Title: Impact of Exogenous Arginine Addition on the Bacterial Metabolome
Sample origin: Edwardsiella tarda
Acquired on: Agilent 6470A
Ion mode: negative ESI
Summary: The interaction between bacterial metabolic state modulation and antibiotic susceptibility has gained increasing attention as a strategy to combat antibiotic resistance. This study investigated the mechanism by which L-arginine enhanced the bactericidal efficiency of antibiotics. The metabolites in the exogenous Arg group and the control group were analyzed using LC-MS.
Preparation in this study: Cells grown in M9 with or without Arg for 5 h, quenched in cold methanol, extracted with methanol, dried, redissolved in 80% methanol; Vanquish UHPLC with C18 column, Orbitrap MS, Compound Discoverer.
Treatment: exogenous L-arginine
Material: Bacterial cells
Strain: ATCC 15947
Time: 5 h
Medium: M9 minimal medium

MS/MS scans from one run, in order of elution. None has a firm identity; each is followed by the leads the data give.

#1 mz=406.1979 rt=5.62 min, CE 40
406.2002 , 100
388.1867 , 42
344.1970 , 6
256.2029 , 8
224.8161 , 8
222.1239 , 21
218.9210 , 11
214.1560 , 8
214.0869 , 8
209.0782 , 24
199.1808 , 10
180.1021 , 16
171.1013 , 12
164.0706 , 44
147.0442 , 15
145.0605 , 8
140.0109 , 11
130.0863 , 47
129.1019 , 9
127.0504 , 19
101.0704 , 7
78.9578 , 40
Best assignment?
[M-H]- of C20H29N3O6; a weak lead is Glu-Ile-Phe, CCC(C)C(NC(=O)C(N)CCC(=O)O)C(=O)NC(Cc1ccccc1)C(=O)O or something close to it. Likely class: Polypeptides.
Peak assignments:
  406.2002 C20H28N3O6- (precursor)
  388.1867 C20H26N3O5- loss of H2O
  344.1970 C19H26N3O3- loss of CH2O3
  222.1239 C11H16N3O2-
  214.1560 C10H20N3O2-
  214.0869 C13H12NO2-
  209.0782 C6H13N2O6-
  199.1808 C11H23N2O-
  180.1021 C10H14NO2-
  171.1013 C9H15O3-
  164.0706 C9H10NO2-
  147.0442 C9H7O2-
  145.0605 C5H9N2O3-
  130.0863 C6H12NO2-
  129.1019 C6H13N2O-
  127.0504 C5H7N2O2-
  101.0704 C4H9N2O-

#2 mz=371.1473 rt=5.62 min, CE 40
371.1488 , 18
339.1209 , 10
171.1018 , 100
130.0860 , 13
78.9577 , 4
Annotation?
Best ion formula, uncertain: C14H28O9P-.
Peak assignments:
  371.1488 C14H28O9P- (precursor)
  339.1209 C13H24O8P- loss of CH4O
  171.1018 C9H15O3-
  78.9577 O3P-

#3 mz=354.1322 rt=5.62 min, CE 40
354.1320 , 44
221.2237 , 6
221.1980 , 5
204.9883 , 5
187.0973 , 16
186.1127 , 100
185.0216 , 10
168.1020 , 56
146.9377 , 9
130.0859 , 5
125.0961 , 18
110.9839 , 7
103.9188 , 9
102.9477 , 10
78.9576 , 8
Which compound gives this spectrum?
Ion C13H25NO8P-, likely [M-H]- of C13H26NO8P; structure open. Likely class: Glycerophospholipids.
Peak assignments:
  354.1320 C13H25NO8P- (precursor)
  187.0973 C9H15O4-
  186.1127 C9H16NO3-
  185.0216 C4H10O6P-
  168.1020 C9H14NO2-
  130.0859 C6H12NO2-
  125.0961 C8H13O-
  110.9839 CH4O4P-
  78.9576 O3P-

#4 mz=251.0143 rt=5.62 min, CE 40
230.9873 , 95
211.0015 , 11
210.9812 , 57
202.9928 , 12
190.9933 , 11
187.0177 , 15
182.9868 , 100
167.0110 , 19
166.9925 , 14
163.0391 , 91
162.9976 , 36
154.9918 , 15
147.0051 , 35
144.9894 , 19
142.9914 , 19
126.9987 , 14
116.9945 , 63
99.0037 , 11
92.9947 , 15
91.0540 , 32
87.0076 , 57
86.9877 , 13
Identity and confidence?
Formula: undetermined. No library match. The spectrum may be mixed.

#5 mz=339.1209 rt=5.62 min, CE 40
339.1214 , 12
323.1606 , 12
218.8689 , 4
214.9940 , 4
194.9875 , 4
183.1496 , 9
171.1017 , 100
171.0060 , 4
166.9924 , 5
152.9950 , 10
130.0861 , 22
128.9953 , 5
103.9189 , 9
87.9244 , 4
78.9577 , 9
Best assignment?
Best ion formula, uncertain: C13H24O8P-. The spectrum may be mixed.
Peak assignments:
  339.1214 C13H24O8P- (precursor)
  214.9940 C4H8O8P-
  171.1017 C9H15O3-
  171.0060 C3H8O6P-
  152.9950 C3H6O5P-
  128.9953 CH6O5P-
  78.9577 O3P-

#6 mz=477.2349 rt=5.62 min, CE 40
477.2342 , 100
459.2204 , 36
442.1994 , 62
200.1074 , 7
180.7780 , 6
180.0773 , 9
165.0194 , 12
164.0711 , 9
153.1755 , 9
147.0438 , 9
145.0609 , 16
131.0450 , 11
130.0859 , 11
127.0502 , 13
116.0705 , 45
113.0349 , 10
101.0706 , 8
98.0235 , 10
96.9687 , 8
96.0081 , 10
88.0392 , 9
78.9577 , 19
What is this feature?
Best ion formula, uncertain: C23H33N4O7-. Likely class: Polypeptides.
Peak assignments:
  477.2342 C23H33N4O7- (precursor)
  459.2204 C23H31N4O6- loss of H2O
  442.1994 C23H28N3O6- loss of H2O + NH3
  200.1074 C13H14NO-
  180.0773 C8H10N3O2-
  165.0194 C8H5O4-
  164.0711 C9H10NO2-
  147.0438 C9H7O2-
  145.0609 C5H9N2O3-
  131.0450 C4H7N2O3-
  130.0859 C6H12NO2-
  127.0502 C5H7N2O2-
  116.0705 C5H10NO2-
  113.0349 C4H5N2O2-
  101.0706 C4H9N2O-
  98.0235 C4H4NO2-
  96.0081 C4H2NO2-
  88.0392 C3H6NO2-

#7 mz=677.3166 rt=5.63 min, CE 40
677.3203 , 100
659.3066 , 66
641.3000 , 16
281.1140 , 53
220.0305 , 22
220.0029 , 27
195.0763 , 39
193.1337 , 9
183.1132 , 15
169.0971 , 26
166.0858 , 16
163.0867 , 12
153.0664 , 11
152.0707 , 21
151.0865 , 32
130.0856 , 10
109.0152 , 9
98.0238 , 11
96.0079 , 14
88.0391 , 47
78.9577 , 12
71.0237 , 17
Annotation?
Neutral losses: H2O to 659.3066. Ranked ion formulas (unconfirmed): C29H50N4O12P- (100% of fragment height). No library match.

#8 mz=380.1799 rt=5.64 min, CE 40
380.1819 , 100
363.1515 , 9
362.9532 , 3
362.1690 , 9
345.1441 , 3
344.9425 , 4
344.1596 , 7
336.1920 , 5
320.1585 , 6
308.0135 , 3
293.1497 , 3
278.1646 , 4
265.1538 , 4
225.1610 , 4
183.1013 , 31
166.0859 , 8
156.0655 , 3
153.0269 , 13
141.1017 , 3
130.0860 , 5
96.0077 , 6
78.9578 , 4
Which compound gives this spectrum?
Best ion formula, uncertain: C18H26N3O6-. Another ion of the same compound would help confirm this.
Peak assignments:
  380.1819 C18H26N3O6- (precursor)
  363.1515 C18H23N2O6- loss of NH3
  362.1690 C18H24N3O5- loss of H2O
  345.1441 C18H21N2O5- loss of H2O + NH3
  344.1596 C18H22N3O4- loss of 2 H2O
  336.1920 C17H26N3O4- loss of CO2
  320.1585 C16H22N3O4- loss of C2H4O2
  293.1497 C15H21N2O4- loss of C3H5NO2
  265.1538 C14H21N2O3-
  225.1610 C12H21N2O2-
  183.1013 C10H15O3-
  166.0859 C9H12NO2-
  156.0655 C7H10NO3-
  141.1017 C7H13N2O-
  130.0860 C6H12NO2-
  96.0077 C4H2NO2-

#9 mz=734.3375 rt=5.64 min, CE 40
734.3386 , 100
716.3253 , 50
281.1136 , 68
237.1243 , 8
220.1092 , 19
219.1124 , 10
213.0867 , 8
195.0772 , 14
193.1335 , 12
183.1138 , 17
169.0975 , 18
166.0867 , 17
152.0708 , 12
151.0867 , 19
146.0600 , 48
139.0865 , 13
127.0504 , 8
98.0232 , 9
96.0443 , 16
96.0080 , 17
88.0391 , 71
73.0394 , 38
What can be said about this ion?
Neutral losses: H2O to 716.3253. Formula: undetermined. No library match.

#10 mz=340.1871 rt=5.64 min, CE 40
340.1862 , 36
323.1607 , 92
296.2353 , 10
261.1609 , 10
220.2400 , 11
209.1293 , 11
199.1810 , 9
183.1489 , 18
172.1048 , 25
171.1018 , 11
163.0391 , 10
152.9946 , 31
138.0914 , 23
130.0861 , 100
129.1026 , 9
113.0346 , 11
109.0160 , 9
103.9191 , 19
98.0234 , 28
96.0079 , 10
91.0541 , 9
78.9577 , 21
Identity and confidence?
Best ion formula, uncertain: C16H26N3O5-. A better scan would help confirm this. The spectrum may be mixed.
Peak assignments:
  340.1862 C16H26N3O5- (precursor)
  323.1607 C16H23N2O5- loss of NH3
  261.1609 C15H21N2O2- loss of CH5NO3
  209.1293 C11H17N2O2-
  199.1810 C11H23N2O-
  183.1489 C10H19N2O-
  171.1018 C9H15O3-
  163.0391 C9H7O3-
  138.0914 C8H12NO-
  130.0861 C6H12NO2-
  129.1026 C6H13N2O-
  113.0346 C4H5N2O2-
  98.0234 C4H4NO2-
  96.0079 C4H2NO2-
  91.0541 C7H7-

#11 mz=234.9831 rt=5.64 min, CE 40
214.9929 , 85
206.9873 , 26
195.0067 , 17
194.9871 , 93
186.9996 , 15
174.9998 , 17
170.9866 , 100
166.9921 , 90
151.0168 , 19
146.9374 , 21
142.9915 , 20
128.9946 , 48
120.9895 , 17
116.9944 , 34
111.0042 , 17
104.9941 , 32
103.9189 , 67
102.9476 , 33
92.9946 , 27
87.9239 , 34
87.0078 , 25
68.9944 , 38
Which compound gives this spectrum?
Formula: undetermined. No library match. The spectrum may be mixed.

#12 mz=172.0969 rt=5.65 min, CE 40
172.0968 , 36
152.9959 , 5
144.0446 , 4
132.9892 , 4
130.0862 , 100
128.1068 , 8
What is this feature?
[M-H]- of C8H15NO3; a weak lead is N-acetyl-l-leucine, CC(=O)NC(CC(C)C)C(=O)O or something close to it. Likely class: Carboxylic acids and derivatives.
Peak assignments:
  172.0968 C8H14NO3- (precursor)
  130.0862 C6H12NO2- loss of C2H2O
  128.1068 C7H14NO- loss of CO2
Possible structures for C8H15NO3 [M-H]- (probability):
  N-acetyl-l-leucine, CC(=O)NC(CC(C)C)C(=O)O 52%
  N-Acetyl-allo-isoleucine, CCC(C)C(NC(C)=O)C(=O)O 19%
  none of these 29%

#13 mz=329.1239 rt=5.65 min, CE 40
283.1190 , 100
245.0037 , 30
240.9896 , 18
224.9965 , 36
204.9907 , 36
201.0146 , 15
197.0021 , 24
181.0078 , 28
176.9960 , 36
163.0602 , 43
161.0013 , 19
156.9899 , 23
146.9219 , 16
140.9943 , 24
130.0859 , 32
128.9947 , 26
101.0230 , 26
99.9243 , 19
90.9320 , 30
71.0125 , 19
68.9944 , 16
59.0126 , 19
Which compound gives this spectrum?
Ion formula C15H21O8-; adduct and structure open. Much of the strong signal is not assigned to this ion. The spectrum may be mixed.

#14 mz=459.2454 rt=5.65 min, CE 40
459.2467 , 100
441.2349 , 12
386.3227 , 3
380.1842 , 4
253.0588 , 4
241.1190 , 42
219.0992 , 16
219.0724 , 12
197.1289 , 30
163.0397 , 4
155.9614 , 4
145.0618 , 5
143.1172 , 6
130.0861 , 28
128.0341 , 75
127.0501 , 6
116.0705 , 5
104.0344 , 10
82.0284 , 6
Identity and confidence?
Ion C20H35N4O8-, likely [M-H]- of C20H36N4O8; structure open.
Peak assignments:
  459.2467 C20H35N4O8- (precursor)
  441.2349 C20H33N4O7- loss of H2O
  380.1842 C18H26N3O6- loss of C2H9NO2
  241.1190 C11H17N2O4-
  219.0992 C8H15N2O5-
  219.0724 C6H11N4O5-
  197.1289 C10H17N2O2-
  163.0397 C9H7O3-
  145.0618 C5H9N2O3-
  143.1172 C7H15N2O-
  130.0861 C6H12NO2-
  128.0341 C5H6NO3-
  127.0501 C5H7N2O2-
  116.0705 C5H10NO2-
  104.0344 C3H6NO3-

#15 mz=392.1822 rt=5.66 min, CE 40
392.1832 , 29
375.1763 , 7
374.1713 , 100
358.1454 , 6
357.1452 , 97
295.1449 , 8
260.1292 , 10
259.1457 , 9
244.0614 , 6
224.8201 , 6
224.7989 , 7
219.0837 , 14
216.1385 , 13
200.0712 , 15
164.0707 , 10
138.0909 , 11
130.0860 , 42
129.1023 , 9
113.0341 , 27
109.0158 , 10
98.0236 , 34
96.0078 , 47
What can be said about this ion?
[M-H]- of C19H27N3O6; a weak lead is Asp-Phe-Ile, CCC(C)C(NC(=O)C(Cc1ccccc1)NC(=O)C(N)CC(=O)O)C(=O)O or something close to it. Likely class: Polypeptides.
Peak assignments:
  392.1832 C19H26N3O6- (precursor)
  374.1713 C19H24N3O5- loss of H2O
  357.1452 C19H21N2O5- loss of H2O + NH3
  295.1449 C18H19N2O2- loss of CH7NO4
  260.1292 C15H18NO3-
  259.1457 C15H19N2O2-
  244.0614 C13H10NO4-
  216.1385 C14H18NO-
  200.0712 C12H10NO2-
  164.0707 C9H10NO2-
  138.0909 C8H12NO-
  130.0860 C6H12NO2-
  129.1023 C6H13N2O-
  113.0341 C4H5N2O2-
  98.0236 C4H4NO2-
  96.0078 C4H2NO2-
Possible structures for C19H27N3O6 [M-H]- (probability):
  Asp-Phe-Leu, CC(C)CC(NC(=O)C(Cc1ccccc1)NC(=O)C(N)CC(=O)O)C(=O)O 30%
  Asp-Phe-Ile, CCC(C)C(NC(=O)C(Cc1ccccc1)NC(=O)C(N)CC(=O)O)C(=O)O 18%
  none of these 52%

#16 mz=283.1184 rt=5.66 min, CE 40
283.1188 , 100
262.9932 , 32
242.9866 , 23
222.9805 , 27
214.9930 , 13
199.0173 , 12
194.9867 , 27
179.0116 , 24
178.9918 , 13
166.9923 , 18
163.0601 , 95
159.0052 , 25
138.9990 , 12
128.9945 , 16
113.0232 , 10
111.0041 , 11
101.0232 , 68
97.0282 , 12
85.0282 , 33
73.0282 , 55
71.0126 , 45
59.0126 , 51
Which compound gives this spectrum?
Best ion formula, uncertain: C14H19O6-. The spectrum may be mixed.
Peak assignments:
  283.1188 C14H19O6- (precursor)
  163.0601 C6H11O5-
  113.0232 C5H5O3-
  101.0232 C4H5O3-
  97.0282 C5H5O2-
  85.0282 C4H5O2-
  73.0282 C3H5O2-
  71.0126 C3H3O2-
  59.0126 C2H3O2-

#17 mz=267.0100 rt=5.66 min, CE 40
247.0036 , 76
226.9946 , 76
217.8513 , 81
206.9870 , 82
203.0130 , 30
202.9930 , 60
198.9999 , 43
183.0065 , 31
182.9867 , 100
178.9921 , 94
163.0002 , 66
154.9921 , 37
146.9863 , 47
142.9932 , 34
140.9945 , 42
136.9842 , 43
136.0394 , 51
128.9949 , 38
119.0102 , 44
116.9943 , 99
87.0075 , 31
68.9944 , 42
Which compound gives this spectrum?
Neutral losses: HF to 247.0036, C2H4O2 to 206.9870, CH2O2 + H2O to 202.9930. Formula: undetermined. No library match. The spectrum may be mixed.

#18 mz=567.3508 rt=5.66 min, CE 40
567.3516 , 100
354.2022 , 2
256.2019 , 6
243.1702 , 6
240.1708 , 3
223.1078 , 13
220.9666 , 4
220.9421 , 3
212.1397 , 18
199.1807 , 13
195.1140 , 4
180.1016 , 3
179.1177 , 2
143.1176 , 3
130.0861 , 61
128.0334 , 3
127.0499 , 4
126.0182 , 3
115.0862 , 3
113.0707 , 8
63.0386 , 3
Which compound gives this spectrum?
Best ion formula, uncertain: C27H47N6O7-.
Peak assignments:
  567.3516 C27H47N6O7- (precursor)
  354.2022 C17H28N3O5-
  256.2019 C13H26N3O2-
  243.1702 C12H23N2O3-
  240.1708 C12H22N3O2-
  223.1078 C11H15N2O3-
  212.1397 C10H18N3O2-
  199.1807 C11H23N2O-
  195.1140 C10H15N2O2-
  180.1016 C10H14NO2-
  179.1177 C10H15N2O-
  143.1176 C7H15N2O-
  130.0861 C6H12NO2-
  127.0499 C5H7N2O2-
  126.0182 C5H4NO3-
  115.0862 C5H11N2O-
  113.0707 C5H9N2O-

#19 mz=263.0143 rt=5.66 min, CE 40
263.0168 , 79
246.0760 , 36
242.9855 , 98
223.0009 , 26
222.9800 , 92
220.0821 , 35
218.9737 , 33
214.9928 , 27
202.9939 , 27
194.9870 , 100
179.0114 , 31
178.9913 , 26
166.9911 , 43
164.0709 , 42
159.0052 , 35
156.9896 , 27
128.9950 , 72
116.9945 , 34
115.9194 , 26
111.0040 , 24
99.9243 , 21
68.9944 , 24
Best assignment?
Formula: undetermined. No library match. The spectrum may be mixed.

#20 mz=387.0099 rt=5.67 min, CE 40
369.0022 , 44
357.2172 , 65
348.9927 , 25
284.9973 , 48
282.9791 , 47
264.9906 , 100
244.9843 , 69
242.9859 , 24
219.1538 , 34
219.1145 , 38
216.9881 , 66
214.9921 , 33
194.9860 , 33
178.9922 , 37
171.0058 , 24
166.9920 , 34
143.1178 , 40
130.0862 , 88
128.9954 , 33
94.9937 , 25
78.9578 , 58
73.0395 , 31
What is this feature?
Ranked ion formulas (unconfirmed): C11H16ClN2O7S2- (77% of fragment height). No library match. The spectrum may be mixed.

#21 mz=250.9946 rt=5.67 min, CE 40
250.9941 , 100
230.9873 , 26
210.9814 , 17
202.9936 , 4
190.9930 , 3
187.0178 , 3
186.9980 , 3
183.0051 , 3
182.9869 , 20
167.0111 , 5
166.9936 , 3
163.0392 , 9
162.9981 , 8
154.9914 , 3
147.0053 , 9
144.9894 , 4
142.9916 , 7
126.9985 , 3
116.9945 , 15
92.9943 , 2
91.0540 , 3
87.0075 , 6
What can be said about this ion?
Best ion formula, uncertain: C7H2F7O2-.
Peak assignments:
  250.9941 C7H2F7O2- (precursor)
  230.9873 C7HF6O2- loss of HF
  190.9930 C5HF6O- loss of C2HFO
  166.9936 C3HF6O- loss of C4HFO
  162.9981 C4HF6- loss of C3HFO2
  154.9914 C5F5- loss of C2H2F2O2
  142.9916 C4F5-
  116.9945 C5F3-
  92.9943 C3F3-

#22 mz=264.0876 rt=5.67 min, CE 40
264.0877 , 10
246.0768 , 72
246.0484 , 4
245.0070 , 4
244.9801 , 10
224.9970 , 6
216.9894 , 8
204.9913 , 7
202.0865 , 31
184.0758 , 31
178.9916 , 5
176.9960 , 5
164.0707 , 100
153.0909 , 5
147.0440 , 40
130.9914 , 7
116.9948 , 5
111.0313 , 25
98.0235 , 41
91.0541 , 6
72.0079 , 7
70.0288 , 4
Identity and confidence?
[M-H]- of C13H15NO5; a weak lead is N-succinyl-phenylalanine, O=C(O)CCC(=O)NC(Cc1ccccc1)C(=O)O or something close to it. Likely class: Carboxylic acids and derivatives.
Peak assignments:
  264.0877 C13H14NO5- (precursor)
  246.0768 C13H12NO4- loss of H2O
  202.0865 C12H12NO2- loss of CH2O3
  184.0758 C12H10NO- loss of CH4O4
  164.0707 C9H10NO2-
  147.0440 C9H7O2-
  98.0235 C4H4NO2-
  91.0541 C7H7-
  72.0079 C2H2NO2-
  70.0288 C3H4NO-
Possible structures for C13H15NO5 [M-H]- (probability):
  N-succinyl-phenylalanine, O=C(O)CCC(=O)NC(Cc1ccccc1)C(=O)O 29%
  none of these 71%
